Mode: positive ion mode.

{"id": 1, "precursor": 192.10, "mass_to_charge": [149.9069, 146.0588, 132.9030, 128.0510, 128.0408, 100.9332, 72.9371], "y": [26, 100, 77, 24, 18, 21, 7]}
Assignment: Reads as inorganic or metal-containing ion. This scan alone may not settle the call. Estimated probability 0.78. The spectrum may be mixed. Eluted at 325 s.

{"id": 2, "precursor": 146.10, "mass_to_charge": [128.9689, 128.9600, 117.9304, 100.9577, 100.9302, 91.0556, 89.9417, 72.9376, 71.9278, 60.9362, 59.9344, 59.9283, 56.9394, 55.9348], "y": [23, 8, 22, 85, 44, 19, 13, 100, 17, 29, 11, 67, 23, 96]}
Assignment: Reads as inorganic or metal-containing ion. Estimated probability 0.80. Eluted at 325 s.

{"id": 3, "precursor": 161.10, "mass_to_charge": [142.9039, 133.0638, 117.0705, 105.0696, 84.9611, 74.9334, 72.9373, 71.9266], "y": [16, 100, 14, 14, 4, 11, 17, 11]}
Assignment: Reads as inorganic or metal-containing ion. This scan alone may not settle the call. Estimated probability 0.78. Eluted at 325 s.

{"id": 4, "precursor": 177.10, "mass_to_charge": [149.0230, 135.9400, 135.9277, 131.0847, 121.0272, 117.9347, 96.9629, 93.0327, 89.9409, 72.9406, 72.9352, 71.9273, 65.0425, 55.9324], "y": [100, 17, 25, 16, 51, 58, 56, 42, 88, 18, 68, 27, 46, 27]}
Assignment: Reads as inorganic or metal-containing ion. This scan alone may not settle the call. Estimated probability 0.78. Eluted at 325 s.

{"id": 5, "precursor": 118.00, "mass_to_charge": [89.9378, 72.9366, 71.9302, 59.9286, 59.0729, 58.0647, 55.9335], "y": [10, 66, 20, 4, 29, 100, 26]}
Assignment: Reads as inorganic or metal-containing ion. Estimated probability 0.80. Eluted at 325 s.

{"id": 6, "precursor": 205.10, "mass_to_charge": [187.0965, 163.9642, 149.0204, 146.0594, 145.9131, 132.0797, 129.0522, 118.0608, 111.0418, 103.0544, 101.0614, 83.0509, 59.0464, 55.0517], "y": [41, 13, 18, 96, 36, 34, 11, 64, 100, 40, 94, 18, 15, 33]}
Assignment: Reads as inorganic or metal-containing ion. This scan alone may not settle the call. Estimated probability 0.78. Eluted at 325 s.

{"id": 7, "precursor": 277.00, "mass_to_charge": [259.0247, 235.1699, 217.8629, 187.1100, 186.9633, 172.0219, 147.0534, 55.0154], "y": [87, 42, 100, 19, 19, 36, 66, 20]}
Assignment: Reads as inorganic or metal-containing ion. This scan alone may not settle the call. Estimated probability 0.78. Eluted at 325 s.

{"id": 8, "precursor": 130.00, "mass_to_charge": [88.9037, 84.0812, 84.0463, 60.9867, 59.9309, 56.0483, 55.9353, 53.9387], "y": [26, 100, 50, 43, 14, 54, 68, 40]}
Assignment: Reads as inorganic or metal-containing ion. This scan alone may not settle the call. Estimated probability 0.78. Eluted at 326 s.

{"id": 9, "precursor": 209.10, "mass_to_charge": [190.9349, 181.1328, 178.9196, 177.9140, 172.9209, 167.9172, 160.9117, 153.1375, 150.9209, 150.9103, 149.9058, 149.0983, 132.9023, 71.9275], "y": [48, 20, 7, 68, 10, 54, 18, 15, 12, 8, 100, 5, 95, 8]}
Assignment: Reads as inorganic or metal-containing ion. Estimated probability 0.80. Eluted at 326 s.

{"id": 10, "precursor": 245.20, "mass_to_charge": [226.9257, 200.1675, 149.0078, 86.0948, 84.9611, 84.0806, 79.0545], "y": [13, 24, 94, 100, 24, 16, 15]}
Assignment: Reads as inorganic or metal-containing ion. This scan alone may not settle the call. Estimated probability 0.78. Eluted at 326 s.

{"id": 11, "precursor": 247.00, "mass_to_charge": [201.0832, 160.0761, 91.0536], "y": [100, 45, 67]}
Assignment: Reads as inorganic or metal-containing ion. This scan alone may not settle the call. Estimated probability 0.78. Eluted at 326 s.

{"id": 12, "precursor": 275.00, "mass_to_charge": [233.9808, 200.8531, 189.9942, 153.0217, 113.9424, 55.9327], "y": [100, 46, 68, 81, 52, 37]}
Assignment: Reads as inorganic or metal-containing ion. This scan alone may not settle the call. Estimated probability 0.78. Eluted at 326 s.

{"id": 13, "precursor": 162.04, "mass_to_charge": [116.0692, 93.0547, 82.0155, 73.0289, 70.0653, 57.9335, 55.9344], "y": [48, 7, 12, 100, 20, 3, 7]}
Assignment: No annotation. Eluted at 327 s.

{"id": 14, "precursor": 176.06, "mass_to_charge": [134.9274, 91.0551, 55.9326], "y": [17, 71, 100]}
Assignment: Reads as inorganic or metal-containing ion. This scan alone may not settle the call. Estimated probability 0.78. Eluted at 327 s.

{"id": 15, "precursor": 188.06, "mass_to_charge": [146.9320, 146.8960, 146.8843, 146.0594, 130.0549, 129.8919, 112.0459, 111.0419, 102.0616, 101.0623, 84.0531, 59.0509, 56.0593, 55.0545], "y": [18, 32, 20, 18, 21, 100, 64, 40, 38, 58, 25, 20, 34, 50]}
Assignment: Reads as inorganic or metal-containing ion. This scan alone may not settle the call. Estimated probability 0.78. The spectrum may be mixed. Eluted at 327 s.

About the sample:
Sample origin: Mus musculus
Instrument: ABI Sciex 5600 TripleTOF
Genotype: Ahr knockout (Ahr-/-)
Material: serum
Treatment: none (chow diet)
Run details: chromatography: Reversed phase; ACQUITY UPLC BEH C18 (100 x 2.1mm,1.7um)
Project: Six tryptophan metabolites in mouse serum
